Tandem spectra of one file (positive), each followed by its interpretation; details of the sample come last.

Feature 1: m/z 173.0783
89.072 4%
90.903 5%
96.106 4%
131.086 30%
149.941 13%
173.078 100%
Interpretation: Likely inorganic or metal-containing ion. This scan alone may not settle the call. Confidence 0.78. RT = 524 s

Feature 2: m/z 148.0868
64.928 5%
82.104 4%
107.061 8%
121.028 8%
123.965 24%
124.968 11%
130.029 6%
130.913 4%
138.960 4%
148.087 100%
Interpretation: Best ion formula, uncertain: C8H10N3+. RT = 526 s

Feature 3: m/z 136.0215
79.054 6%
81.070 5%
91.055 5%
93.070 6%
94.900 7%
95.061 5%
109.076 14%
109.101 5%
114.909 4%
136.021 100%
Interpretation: Unknown. RT = 529 s

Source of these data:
Instrument: Q Exactive
Sample: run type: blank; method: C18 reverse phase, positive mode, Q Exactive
Project: ONR Primary - Stool and Plasma
Accession: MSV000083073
